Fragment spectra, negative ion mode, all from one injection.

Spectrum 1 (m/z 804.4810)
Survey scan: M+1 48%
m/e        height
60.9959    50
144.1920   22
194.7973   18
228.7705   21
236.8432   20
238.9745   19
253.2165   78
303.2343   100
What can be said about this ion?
Likely the lipid PE 36:5 (C41H72NO8P, [M-H+HCOONa]-). This ion alone may not settle the call. Confidence 0.88. Retention time: 9.1 min.

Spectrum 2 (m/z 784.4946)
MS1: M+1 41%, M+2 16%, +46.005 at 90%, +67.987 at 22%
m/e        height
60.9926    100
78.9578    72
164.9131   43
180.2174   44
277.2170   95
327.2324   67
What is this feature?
Composition C45H71NO8P-; not identified further. This scan alone may not settle the call. Retention time: 8.4 min.

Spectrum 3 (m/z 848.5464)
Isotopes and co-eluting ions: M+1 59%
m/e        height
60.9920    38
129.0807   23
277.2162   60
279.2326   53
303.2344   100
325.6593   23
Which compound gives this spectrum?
Best ion formula, uncertain: C47H79NO10P-. This scan alone may not settle the call. Retention time: 8.3 min.

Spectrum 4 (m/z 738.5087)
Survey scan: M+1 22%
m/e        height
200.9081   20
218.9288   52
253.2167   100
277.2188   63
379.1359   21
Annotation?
Best ion formula, uncertain: C41H73NO8P-. Retention time: 8.3 min.

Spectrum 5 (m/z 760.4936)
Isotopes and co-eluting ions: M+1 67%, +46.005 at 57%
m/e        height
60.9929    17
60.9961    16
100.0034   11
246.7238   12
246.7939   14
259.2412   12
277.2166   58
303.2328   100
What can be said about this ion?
Composition C43H71NO8P-; not identified further. This scan alone may not settle the call. Retention time: 8.5 min.

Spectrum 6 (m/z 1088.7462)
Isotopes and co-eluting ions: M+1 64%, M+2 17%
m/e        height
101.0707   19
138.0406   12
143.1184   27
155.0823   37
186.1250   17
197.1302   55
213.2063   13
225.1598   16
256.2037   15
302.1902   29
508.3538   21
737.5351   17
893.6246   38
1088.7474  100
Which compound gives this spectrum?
Best ion formula, uncertain: C55H98N11O11-. This scan alone may not settle the call. Confidence 0.70. Retention time: 8.2 min.
Candidates for C55H99N11O11 [M-H]-, with the chance of each: CCC1NC(=O)CN(C)C(=O)C(C(C)C)N(C)C(=O)C(CC(C)C)N(C)C(=O)C(CC(C)C)N(C)C(=O)C(C)NC(=O)C(C)NC(=O)C(CC(C)C)N(C)C(=O)C(C(C)C)NC(=O)C(CC(C)C)N(C)C(=O)CN(C)C1=O, p=0.10 | none of these, p=0.90

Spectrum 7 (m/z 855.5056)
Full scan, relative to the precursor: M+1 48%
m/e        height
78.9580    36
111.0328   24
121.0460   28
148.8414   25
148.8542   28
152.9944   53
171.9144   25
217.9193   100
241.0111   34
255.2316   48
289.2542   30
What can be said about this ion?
Best ion formula, uncertain: C45H76O13P-. This scan alone may not settle the call. Much of the strong signal is not assigned to this ion. Retention time: 8.3 min.

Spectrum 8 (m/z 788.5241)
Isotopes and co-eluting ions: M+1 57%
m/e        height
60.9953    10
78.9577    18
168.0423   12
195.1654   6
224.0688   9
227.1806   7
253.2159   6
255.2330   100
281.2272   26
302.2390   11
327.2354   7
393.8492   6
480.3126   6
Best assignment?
Best ion formula, uncertain: C45H75NO8P-. The call may need more than this one scan. Confidence 0.78. Retention time: 8.9 min.

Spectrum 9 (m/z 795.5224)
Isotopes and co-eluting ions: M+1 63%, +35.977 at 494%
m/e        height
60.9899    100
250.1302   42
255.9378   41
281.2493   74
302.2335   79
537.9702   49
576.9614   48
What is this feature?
Best ion formula, uncertain: C44H76O10P-. This scan alone may not settle the call. Much of the strong signal is not assigned to this ion. Retention time: 8.4 min.

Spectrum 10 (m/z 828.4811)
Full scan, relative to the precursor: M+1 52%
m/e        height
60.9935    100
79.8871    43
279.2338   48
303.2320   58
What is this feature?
Likely the lipid PE 38:7 (C43H72NO8P, [M-H+HCOONa]-). This ion alone may not settle the call. Confidence 0.81. Retention time: 8.6 min.

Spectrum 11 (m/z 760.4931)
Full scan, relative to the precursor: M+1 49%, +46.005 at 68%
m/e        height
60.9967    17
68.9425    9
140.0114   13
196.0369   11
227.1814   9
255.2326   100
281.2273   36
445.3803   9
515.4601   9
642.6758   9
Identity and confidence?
Best ion formula, uncertain: C43H71NO8P-. Retention time: 9.1 min.

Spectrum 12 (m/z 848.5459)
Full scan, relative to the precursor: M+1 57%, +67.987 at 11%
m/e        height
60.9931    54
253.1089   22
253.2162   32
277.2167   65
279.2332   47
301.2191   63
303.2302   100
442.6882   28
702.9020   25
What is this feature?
Best ion formula, uncertain: C47H79NO10P-. This scan alone may not settle the call. Retention time: 8.5 min.

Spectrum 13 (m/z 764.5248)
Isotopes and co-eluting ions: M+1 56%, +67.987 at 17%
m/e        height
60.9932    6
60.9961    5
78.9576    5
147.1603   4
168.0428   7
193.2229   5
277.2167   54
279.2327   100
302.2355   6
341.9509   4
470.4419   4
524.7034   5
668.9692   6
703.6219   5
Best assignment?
Composition C43H75NO8P-; not identified further. This ion alone may not settle the call. Retention time: 8.7 min.

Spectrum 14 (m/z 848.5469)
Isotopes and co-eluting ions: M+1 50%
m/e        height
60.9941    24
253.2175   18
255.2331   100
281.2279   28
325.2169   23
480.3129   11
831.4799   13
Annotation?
Likely the lipid PC 38:7 (C46H78NO8P, [M+HCOO]-). This scan alone may not settle the call. Confidence 0.71. Retention time: 8.8 min.

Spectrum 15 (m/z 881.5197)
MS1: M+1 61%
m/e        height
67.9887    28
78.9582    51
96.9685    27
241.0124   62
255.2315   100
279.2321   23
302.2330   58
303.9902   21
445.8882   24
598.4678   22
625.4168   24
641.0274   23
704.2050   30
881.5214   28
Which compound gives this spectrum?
Best ion formula, uncertain: C47H78O13P-. This scan alone may not settle the call. Retention time: 8.7 min.

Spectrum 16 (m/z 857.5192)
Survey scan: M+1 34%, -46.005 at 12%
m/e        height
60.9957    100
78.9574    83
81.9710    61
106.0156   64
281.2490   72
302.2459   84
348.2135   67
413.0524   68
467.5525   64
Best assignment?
Best ion formula, uncertain: C45H78O13P-. This scan alone may not settle the call. Much of the strong signal is not assigned to this ion. Retention time: 8.7 min.

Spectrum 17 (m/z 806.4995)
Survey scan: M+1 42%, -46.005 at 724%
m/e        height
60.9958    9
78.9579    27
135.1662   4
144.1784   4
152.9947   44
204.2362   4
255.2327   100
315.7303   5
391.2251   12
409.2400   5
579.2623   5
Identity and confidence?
Best ion formula, uncertain: C44H73NO10P-. This scan alone may not settle the call. Retention time: 8.9 min.

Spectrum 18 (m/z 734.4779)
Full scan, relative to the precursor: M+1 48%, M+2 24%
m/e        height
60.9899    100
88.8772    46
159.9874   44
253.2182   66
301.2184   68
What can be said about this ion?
Best ion formula, uncertain: C41H69NO8P-. Retention time: 8.4 min.

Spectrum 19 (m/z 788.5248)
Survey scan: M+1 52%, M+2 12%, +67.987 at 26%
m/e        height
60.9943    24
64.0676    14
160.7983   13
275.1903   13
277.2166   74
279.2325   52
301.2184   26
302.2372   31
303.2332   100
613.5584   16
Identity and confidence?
Best ion formula, uncertain: C45H75NO8P-. This scan alone may not settle the call. Retention time: 8.3 min.

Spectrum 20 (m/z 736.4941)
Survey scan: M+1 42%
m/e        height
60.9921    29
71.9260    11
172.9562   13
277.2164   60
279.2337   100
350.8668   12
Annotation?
Best ion formula, uncertain: C41H71NO8P-. This scan alone may not settle the call. Retention time: 8.9 min.

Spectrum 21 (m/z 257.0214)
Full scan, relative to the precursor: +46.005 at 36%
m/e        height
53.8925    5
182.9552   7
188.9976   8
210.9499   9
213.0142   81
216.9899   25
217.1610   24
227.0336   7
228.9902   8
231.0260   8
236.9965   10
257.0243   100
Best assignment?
Reads as nickel adduct ion (NiC6H16N2O3Cl-). This scan alone may not settle the call. Confidence 0.71. Retention time: 8.2 min.

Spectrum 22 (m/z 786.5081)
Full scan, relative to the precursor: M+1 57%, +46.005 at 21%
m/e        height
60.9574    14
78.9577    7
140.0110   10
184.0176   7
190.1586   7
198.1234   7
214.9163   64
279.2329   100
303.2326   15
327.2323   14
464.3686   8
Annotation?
Ion C45H73NO8P-, likely [M-H]- of C45H74NO8P; structure open. Confidence 0.87. Retention time: 8.9 min.

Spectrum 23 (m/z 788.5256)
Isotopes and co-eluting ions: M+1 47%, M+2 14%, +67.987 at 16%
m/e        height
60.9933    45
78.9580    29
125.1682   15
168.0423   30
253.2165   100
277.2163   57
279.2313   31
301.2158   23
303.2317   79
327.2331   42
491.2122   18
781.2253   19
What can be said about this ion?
Best ion formula, uncertain: C45H75NO8P-. This ion alone may not settle the call. Retention time: 8.5 min.

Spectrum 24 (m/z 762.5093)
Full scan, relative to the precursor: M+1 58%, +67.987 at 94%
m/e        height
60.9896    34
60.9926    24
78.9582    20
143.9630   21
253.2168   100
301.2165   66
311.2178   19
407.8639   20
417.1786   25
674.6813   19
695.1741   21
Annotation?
Best ion formula, uncertain: C43H73NO8P-. Retention time: 8.2 min.

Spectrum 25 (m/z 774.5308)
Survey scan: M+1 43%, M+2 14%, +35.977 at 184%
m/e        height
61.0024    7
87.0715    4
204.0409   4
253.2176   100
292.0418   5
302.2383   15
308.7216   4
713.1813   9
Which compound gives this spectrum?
A weak lead: PC 32:2, C40H76NO8P, [M+HCOO]-. Confidence 0.51. Retention time: 8.8 min.

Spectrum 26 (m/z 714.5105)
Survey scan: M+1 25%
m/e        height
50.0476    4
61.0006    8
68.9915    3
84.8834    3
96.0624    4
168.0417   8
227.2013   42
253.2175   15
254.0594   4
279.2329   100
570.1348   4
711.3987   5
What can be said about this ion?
Best ion formula, uncertain: C39H73NO8P-. This ion alone may not settle the call. Confidence 0.78. Retention time: 9.0 min.

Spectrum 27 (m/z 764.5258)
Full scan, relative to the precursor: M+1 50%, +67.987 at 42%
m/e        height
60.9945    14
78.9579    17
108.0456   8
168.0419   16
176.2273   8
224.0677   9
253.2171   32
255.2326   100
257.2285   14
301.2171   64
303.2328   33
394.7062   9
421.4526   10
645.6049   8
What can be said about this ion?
Best ion formula, uncertain: C43H75NO8P-. This ion alone may not settle the call. Retention time: 9.0 min.

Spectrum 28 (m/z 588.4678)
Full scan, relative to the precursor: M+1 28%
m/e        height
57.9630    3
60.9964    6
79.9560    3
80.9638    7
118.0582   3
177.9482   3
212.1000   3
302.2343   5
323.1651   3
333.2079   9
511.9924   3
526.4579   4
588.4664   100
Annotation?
Composition C33H66NO5S-; not identified further. This scan alone may not settle the call. Retention time: 8.9 min.

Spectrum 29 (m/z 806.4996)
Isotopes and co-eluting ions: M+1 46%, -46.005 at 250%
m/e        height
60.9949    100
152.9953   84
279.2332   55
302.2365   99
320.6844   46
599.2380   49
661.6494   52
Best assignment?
Best ion formula, uncertain: C44H73NO10P-. This scan alone may not settle the call. Much of the strong signal is not assigned to this ion. Retention time: 8.7 min.

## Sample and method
Source: Mus musculus
Acquired on: Thermo Q Exactive HF-X Orbitrap
Study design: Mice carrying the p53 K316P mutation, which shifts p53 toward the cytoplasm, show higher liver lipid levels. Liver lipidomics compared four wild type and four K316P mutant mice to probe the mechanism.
Material: liver
Method: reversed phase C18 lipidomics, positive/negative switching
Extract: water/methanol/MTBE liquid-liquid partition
Strain: C57BL/6J
Genotype: p53 K316P mutant
Dataset: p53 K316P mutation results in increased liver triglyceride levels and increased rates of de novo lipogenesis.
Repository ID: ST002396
